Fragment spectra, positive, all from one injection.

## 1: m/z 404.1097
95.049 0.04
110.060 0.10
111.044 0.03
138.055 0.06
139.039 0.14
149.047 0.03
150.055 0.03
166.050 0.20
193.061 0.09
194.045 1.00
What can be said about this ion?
Formula candidates: C18H18N3O8+, score 0.54. If right, neutral C18H17N3O8, [M+H]+. If C18H18N3O8+: peaks explained: 194.045 C9H8NO4+, 193.061 C9H9N2O3+, 166.050 C8H8NO3+, 139.039 C7H7O3+, 138.055 C7H8NO2+, 110.060 C6H8NO+, 95.049 C6H7O+. Retention 176 s.

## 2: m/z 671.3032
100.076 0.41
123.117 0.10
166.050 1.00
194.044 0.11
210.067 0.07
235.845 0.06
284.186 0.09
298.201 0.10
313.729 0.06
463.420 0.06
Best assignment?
Fragments with one fitting formula: 123.117 C9H15+. Formula candidates: C31H47N2O14+, score 0.22. Retention 170 s.

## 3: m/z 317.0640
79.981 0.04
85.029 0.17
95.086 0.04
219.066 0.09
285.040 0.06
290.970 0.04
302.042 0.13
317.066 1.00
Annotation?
Fragments with one fitting formula: 95.086 C7H11+, 85.029 C4H5O2+. Formula candidates: C16H13O7+, score 0.36. Retention 168 s.

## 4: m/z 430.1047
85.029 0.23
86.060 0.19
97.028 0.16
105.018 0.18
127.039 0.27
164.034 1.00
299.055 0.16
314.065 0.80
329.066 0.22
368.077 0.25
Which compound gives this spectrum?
Fragments with one fitting formula: 105.018 C3H5O4+, 97.028 C5H5O2+, 86.060 C4H8NO+, 85.029 C4H5O2+. Formula candidates: C21H21NO7P+, score 0.17. Retention 132 s.

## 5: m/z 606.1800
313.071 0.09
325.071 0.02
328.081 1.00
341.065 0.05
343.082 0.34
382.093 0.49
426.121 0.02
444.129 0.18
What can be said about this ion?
Precursor loses C6H10O5 to 444.129. Formula candidates: C28H32NO14+, score 0.23. Retention 136 s.

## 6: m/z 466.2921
95.061 0.01 = C5H7N2+
95.086 0.01 = C7H11+
107.085 0.01 = C8H11+
110.071 0.33 = C5H8N3+
112.087 0.01
125.096 0.01 = C8H13O+
156.077 0.14 = C6H10N3O2+
166.050 0.01 = C8H8NO3+
420.286 0.17 = C23H38N3O4+ (loss of CH2O2)
466.292 1.00 = precursor
Which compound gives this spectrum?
Best ion formula, uncertain: C24H40N3O6+. Retention 179 s.

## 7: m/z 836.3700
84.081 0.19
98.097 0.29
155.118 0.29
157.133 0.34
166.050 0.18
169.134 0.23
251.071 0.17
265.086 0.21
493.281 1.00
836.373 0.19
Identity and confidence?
Fragments with one fitting formula: 155.118 C8H15N2O+, 98.097 C6H12N+, 84.081 C5H10N+. Commonly read as 84.081 (lysine or pipecolate immonium), though other structures fit. Retention 141 s.

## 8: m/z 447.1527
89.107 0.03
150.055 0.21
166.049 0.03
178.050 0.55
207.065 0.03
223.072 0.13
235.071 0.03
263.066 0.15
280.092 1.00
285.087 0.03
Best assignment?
Formula candidates: C23H24N2NaO6+, score 0.15. Retention 149 s.

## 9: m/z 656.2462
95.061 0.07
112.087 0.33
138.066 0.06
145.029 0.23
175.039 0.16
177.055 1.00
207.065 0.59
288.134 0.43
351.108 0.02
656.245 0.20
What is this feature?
Fragments with one fitting formula: 138.066 C6H8N3O+, 95.061 C5H7N2+. Retention 153 s.

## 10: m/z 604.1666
299.055 0.30 = C16H11O6+
311.054 0.10 = C17H11O6+
323.054 0.09 = C18H11O6+
329.066 0.27 = C17H13O7+
368.077 0.56 = C19H14NO7+
394.092 0.13 = C21H16NO7+
396.072 1.00 = C20H14NO8+
422.088 0.14 = C22H16NO8+ (loss of C6H14O6)
440.098 0.25 = C22H18NO9+ (loss of C6H12O5)
458.108 0.29 = C22H20NO10+ (loss of C6H10O4)
What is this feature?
Likely formula C28H29NO14 ([M+H]+, ion C28H30NO14+). Likely class: Flavonoids. Retention 167 s.

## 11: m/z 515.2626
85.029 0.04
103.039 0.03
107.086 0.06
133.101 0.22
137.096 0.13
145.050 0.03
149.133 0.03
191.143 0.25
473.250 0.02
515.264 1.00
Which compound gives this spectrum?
Formula candidates: C22H44O11P+, score 0.78; C27H40NaO8+, score 0.09. If right, neutral C22H43O11P, [M+H]+. If C22H44O11P+: fragments: 473.250 C20H42O10P+, 191.143 C13H19O+, 149.133 C11H17+, 145.050 C6H9O4+, 137.096 C9H13O+, 133.101 C10H13+, 107.086 C8H11+, 103.039 C4H7O3+, 85.029 C4H5O2+. Retention 180 s.

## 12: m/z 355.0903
137.060 0.03
140.068 0.03
172.037 0.08 = C8H7NNaO2+ (loss of C8H9NO4)
188.032 0.18 = C8H7NNaO3+ (loss of C8H9NO3)
239.043 0.13 = C11H8N2NaO3+ (loss of C5H8O3)
260.092 0.08 = C14H14NO4+ (loss of C2H2NNaO2)
282.073 0.91 = C14H13NNaO4+ (loss of C2H3NO2)
337.079 1.00 = C16H14N2NaO5+ (loss of H2O)
337.143 0.04
355.091 0.52 = precursor
Best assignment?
Best ion formula, uncertain: C16H16N2NaO6+. Retention 181 s.

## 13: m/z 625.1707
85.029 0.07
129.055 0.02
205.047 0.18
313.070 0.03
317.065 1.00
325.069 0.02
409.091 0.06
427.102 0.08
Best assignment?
Fragments with one fitting formula: 85.029 C4H5O2+. Formula candidates: C30H34NaO11S+, score 0.15. Retention 164 s.

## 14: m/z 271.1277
110.060 0.14 = C6H8NO+ (loss of C6H11NO4)
138.055 0.43 = C7H8NO2+ (loss of C5H11NO3)
150.055 0.12 = C8H8NO2+ (loss of C4H11NO3)
166.050 1.00 = C8H8NO3+ (loss of C4H11NO2)
178.050 0.25 = C9H8NO3+ (loss of C3H11NO2)
194.045 0.04 = C9H8NO4+ (loss of C3H11NO)
209.034 0.31
218.040 0.16
240.018 0.13
258.029 0.11
Identity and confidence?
Best ion formula, uncertain: C12H19N2O5+. This scan alone may not settle the call. Retention 125 s.

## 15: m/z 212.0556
95.049 0.23 = C6H7O+ (loss of C3H3NO4)
110.060 0.39 = C6H8NO+ (loss of C3H2O4)
122.060 0.12 = C7H8NO+ (loss of C2H2O4)
123.044 0.12 = C7H7O2+ (loss of C2H3NO3)
138.055 0.17 = C7H8NO2+ (loss of C2H2O3)
139.039 0.05 = C7H7O3+ (loss of C2H3NO2)
149.047 0.05
151.027 0.07
166.050 1.00 = C8H8NO3+ (loss of CH2O2)
194.045 0.68 = C9H8NO4+ (loss of H2O)
What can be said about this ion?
[M+H]+ of C9H9NO5, probably DIMBOA, COc1ccc2c(c1)OC(O)C(=O)N2O. Retention 163 s.
Chance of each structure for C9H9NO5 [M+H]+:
  0.80 DIMBOA, COc1ccc2c(c1)OC(O)C(=O)N2O
  0.20 other

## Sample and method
Organism or sample type: Zea mays
Mass spectrometer: Q-Exactive
Preparation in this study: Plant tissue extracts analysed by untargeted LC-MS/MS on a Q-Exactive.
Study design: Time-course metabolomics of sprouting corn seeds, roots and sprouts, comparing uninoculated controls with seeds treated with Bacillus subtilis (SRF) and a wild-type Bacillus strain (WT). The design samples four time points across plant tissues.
Material: sprout
Treatment: uninoculated control
Time: time point T3
Study: Corn Time Laps II
Tags: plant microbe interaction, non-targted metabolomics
